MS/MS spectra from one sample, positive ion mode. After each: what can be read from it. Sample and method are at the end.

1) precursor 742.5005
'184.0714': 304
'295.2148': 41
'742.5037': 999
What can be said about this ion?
Tentative composition C40H73NO9P+. A better scan would help confirm this. Observed at 227 s.

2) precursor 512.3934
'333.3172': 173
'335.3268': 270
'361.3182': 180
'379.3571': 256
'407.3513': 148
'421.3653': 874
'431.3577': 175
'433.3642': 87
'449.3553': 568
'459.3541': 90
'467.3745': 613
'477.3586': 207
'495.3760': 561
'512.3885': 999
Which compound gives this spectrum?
Losses from the precursor: H2O + NH3 to 477.3586, CH3NO to 467.3745. Formula: undetermined. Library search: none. Observed at 231 s.

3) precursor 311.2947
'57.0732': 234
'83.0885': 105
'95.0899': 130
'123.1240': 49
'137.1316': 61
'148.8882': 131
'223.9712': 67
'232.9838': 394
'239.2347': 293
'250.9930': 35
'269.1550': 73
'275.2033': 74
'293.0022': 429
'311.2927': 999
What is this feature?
The ion is C20H39O2+. A better scan would help confirm this. Observed at 235 s.

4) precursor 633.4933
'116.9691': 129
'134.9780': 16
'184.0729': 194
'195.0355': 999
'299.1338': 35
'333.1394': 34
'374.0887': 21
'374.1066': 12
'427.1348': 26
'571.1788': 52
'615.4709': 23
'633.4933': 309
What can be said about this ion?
C34H70N2O6P+; most likely C34H69N2O6P as [M+H]+. No structure assigned. A better scan would help confirm this. Observed at 237 s.

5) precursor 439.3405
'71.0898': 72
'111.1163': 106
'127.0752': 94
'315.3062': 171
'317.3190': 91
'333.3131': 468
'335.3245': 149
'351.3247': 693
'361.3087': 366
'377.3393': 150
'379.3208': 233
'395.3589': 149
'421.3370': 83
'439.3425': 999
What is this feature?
Losses from the precursor: C2H4O2 to 379.3208. C26H47O5+; most likely C26H46O5 as [M+H]+. No structure assigned. A better scan would help confirm this. Observed at 237 s.
Candidates for C26H46O5 [M+H]+, with the chance of each: CCCCCCCCCCCCCCCCCC=C1CC(CO)(COC(C)=O)OC1=O (0.40); not listed (0.60)

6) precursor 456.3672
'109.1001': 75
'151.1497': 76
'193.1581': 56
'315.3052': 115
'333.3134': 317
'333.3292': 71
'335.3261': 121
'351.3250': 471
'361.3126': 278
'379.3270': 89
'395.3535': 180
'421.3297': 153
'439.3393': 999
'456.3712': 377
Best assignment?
Losses from the precursor: H2O + NH3 to 421.3297. The ion is C26H50NO5+. A better scan would help confirm this. Observed at 238 s.

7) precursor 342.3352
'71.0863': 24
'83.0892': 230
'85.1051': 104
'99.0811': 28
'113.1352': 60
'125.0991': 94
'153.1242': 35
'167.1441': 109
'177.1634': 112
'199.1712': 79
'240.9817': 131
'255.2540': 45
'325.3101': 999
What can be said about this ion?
Losses from the precursor: NH3 to 325.3101. Tentative composition C21H44NO2+. Observed at 242 s.

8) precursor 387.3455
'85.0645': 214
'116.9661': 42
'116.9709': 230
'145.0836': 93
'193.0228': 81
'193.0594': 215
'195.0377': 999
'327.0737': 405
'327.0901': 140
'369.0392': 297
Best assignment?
Tentative composition C23H47O4+. Some main peaks are unassigned, so the spectrum may be mixed. Observed at 243 s.

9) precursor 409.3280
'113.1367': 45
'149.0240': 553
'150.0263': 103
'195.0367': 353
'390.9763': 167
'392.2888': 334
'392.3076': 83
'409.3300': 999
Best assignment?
Tentative composition C23H46NaO4+. This ion alone may not settle the call. Observed at 243 s.

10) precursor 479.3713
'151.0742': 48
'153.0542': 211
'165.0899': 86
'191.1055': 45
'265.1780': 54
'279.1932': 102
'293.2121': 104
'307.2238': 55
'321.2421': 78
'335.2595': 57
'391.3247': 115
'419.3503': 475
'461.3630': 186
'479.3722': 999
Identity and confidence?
Losses from the precursor: H2O to 461.3630, C2H4O2 to 419.3503. C29H51O5+; most likely C29H50O5 as [M+H]+. No structure assigned. Observed at 248 s.

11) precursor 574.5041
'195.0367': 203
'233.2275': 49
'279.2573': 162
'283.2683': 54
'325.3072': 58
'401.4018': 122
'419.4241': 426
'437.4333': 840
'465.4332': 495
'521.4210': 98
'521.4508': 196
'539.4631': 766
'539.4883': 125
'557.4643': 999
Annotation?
Tentative composition C33H68NO6+. A better scan would help confirm this. Observed at 249 s.

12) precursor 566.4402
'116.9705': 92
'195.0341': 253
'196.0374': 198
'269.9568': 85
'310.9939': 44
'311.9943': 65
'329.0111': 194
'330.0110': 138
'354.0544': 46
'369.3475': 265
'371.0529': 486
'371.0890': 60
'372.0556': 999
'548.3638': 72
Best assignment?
Tentative composition C33H60NO6+. A better scan would help confirm this. Some main peaks are unassigned, so the spectrum may be mixed. Observed at 250 s.

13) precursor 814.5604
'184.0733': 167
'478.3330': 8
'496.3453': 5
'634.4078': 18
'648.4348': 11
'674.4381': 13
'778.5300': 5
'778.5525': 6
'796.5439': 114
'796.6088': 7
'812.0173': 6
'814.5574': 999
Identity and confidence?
Probably PC 36:4;O2, C44H80NO10P, as [M+H]+. A better scan would help confirm this. Observed at 252 s.

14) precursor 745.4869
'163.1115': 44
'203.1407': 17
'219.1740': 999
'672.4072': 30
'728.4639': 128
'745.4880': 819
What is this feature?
Losses from the precursor: NH3 to 728.4639. [M+NH4]+ of C44H61N3O6; best candidate, uncertain: CC(C)(C)c1cc(Cn2c(=O)n(Cc3cc(C(C)(C)C)c(O)c(C(C)(C)C)c3)c(=O)n(Cc3cc(C(C)(C)C)c(O)c(C(C)(C)C)c3)c2=O)ccc1O. Class: Benzene and substituted derivatives. Observed at 253 s.
Candidates for C44H61N3O6 [M+NH4]+, with the chance of each: CC(C)(C)c1cc(Cn2c(=O)n(Cc3cc(C(C)(C)C)c(O)c(C(C)(C)C)c3)c(=O)n(Cc3cc(C(C)(C)C)c(O)c(C(C)(C)C)c3)c2=O)ccc1O (0.67); not listed (0.33)

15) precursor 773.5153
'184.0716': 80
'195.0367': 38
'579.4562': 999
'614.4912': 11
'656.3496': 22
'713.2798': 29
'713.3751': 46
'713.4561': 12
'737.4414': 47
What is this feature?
Tentative composition C41H75NO10P+. What was isolated is the M+1 isotope of that ion. Observed at 257 s.

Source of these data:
Study organism: Homo sapiens/Rattus norvegicus
Method: QTOF positive mode
Study: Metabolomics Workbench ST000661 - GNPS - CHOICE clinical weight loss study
